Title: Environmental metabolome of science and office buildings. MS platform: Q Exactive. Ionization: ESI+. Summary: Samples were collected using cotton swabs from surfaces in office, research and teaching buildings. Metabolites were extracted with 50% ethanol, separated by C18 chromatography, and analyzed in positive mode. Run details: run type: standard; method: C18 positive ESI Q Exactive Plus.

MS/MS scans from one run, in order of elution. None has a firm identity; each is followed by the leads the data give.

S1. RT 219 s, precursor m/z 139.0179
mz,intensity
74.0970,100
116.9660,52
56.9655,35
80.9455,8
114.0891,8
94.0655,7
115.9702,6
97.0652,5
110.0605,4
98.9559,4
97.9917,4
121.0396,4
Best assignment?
No confident formula. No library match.

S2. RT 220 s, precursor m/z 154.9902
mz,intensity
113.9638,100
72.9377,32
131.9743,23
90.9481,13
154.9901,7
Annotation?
Reads as inorganic or metal-containing ion.

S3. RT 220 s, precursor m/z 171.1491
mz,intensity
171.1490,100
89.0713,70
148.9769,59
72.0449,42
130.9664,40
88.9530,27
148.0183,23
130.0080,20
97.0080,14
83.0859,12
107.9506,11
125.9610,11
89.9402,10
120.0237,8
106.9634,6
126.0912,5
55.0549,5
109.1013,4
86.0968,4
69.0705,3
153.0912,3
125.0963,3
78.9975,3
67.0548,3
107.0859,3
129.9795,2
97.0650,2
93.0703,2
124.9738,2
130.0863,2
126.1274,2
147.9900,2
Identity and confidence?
Tentatively 3-Cyclohexyl-1,1-dimethylurea, CN(C)C(=O)NC1CCCCC1 (C9H18N2O, [M+H]+).

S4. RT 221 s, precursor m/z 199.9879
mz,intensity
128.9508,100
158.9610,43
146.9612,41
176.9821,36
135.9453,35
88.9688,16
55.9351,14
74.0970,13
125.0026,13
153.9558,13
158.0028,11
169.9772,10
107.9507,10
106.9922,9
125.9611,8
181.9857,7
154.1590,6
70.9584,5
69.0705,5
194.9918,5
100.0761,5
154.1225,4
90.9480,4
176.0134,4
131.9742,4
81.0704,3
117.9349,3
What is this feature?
Reads as inorganic or metal-containing ion.

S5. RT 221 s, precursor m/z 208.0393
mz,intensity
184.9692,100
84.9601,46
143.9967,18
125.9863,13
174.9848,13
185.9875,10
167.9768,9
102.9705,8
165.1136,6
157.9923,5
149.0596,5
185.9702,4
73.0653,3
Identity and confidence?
Reads as calcium adduct ion (CaC7H10N3O2+).

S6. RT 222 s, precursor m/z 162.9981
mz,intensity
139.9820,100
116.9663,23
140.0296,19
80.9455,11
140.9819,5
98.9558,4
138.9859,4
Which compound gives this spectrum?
Reads as inorganic or metal-containing ion.

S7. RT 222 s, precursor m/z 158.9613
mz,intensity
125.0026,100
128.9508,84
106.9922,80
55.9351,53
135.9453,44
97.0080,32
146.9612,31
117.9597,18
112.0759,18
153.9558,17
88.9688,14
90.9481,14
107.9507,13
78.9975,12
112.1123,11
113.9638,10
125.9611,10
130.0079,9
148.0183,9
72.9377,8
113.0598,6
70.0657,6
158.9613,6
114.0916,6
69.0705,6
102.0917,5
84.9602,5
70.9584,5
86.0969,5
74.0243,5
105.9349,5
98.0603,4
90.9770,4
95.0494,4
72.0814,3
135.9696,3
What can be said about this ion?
Reads as iron adduct ion (FeC3H5NO3+).

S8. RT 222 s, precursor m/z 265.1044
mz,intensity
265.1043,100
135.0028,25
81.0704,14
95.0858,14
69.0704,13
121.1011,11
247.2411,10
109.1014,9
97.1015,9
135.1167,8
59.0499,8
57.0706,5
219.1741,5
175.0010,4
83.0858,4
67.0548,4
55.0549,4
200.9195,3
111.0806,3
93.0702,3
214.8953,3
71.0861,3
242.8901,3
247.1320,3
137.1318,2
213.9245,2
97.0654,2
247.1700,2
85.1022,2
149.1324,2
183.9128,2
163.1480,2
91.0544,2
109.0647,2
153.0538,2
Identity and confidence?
Low-mass fragments fit 135.1167 C10H15+, 121.1011 C9H13+, 111.0806 C7H11O+, 109.1014 C8H13+, 109.0647 C7H9O+, 97.1015 C7H13+, 97.0654 C6H9O+, 95.0858 C7H11+, 93.0702 C7H9+, 91.0544 C7H7+, 83.0858 C6H11+, 81.0704 C6H9+, 71.0861 C5H11+, 69.0704 C5H9+, 67.0548 C5H7+, 57.0706 C4H9+, 55.0549 C4H7+. No confident formula. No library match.

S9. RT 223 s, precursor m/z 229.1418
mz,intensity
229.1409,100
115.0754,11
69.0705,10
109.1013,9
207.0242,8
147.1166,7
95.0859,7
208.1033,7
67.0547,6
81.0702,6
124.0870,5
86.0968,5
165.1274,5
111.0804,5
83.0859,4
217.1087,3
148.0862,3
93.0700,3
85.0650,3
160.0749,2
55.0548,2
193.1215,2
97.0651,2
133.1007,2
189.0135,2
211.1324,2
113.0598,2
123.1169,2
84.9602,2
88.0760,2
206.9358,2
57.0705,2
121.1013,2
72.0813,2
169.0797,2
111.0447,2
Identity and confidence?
Possibly a dimer of the ion at 115.0754. Precursor loses H2O to 211.1324, 2 H2O to 193.1215. Low-mass fragments fit 165.1274 C11H17O+, 124.0870 C6H10N3+, 123.1169 C9H15+, 121.1013 C9H13+, 115.0754 C6H11O2+, 113.0598 C6H9O2+, 111.0804 C7H11O+, 109.1013 C8H13+, 97.0651 C6H9O+, 95.0859 C7H11+, 93.0700 C7H9+, 86.0968 C5H12N+, 85.0650 C5H9O+, 81.0702 C6H9+, 72.0813 C4H10N+, 57.0705 C4H9+. Often a marker: 86.0968 (leucine or isoleucine immonium); isomers are possible. No confident formula. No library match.

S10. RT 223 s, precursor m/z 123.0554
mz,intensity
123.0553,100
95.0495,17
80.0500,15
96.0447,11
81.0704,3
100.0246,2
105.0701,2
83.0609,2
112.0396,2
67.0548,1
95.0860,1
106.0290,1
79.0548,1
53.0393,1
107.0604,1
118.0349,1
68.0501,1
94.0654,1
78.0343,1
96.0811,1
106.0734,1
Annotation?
The ion is C6H7N2O+. Likely class: Pyridines and derivatives.
Peak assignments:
53.0393 C4H5+
67.0548 C5H7+
80.0500 C5H6N+
96.0447 C5H6NO+
106.0290 C6H4NO+
123.0553 C6H7N2O+ (precursor)

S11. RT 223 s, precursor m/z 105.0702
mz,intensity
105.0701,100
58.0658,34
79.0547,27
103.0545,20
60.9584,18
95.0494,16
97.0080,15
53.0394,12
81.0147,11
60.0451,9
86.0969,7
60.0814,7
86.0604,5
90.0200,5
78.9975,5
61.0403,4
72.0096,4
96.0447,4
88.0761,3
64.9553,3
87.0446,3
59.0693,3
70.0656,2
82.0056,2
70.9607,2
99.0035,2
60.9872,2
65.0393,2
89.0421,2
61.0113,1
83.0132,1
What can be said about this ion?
Low-mass fragments fit 103.0545 C8H7+, 79.0547 C6H7+. No confident formula. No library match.

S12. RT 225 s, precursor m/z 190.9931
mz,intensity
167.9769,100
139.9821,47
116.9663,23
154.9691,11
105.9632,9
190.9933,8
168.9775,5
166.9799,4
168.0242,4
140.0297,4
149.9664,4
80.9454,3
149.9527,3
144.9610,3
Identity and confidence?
Reads as inorganic or metal-containing ion.

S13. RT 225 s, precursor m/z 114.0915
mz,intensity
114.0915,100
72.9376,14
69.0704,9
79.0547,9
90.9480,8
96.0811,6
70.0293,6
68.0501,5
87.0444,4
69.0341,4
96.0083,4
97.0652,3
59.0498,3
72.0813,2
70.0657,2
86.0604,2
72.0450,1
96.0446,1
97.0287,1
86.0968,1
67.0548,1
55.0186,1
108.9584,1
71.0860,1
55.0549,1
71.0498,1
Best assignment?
Tentatively Caprolactam, OC1=NCCCCC1 (C6H11NO, [M+H]+).
Ranked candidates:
Caprolactam, OC1=NCCCCC1 as [M+H]+, p=51%
Aminocaproic acid, NCCCCCC(=O)O as [M+H-H2O]+, p=6%
not listed, p=43%
Peak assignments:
55.0186 C3H3O+
55.0549 C4H7+
59.0498 C3H7O+
67.0548 C5H7+
68.0501 C4H6N+
69.0341 C4H5O+
69.0704 C5H9+
70.0293 C3H4NO+
70.0657 C4H8N+
71.0860 C5H11+
72.0450 C3H6NO+
72.0813 C4H10N+
79.0547 C6H7+
86.0604 C4H8NO+
86.0968 C5H12N+
96.0811 C6H10N+
97.0652 C6H9O+
114.0915 C6H12NO+ (precursor)

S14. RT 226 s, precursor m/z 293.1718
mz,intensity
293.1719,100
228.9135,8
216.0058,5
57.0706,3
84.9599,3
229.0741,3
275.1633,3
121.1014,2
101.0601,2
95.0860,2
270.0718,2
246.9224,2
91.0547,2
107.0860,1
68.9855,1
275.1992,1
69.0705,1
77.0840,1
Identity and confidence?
Ion formula probably C15H26NaO4+. The call may need more than this one scan.

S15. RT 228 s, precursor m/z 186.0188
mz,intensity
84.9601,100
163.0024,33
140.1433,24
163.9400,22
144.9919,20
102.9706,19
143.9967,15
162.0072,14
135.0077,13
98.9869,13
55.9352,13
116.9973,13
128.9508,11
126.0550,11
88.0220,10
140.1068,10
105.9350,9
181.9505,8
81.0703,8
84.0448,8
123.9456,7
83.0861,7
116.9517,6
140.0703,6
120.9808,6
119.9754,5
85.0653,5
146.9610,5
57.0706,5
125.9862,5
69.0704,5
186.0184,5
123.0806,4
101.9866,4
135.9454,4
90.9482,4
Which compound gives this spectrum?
Reads as calcium adduct ion (CaC4H8N3O3+).

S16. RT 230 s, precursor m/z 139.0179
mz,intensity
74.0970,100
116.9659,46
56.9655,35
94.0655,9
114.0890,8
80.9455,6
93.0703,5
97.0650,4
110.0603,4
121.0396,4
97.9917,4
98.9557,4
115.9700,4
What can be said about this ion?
No confident formula. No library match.
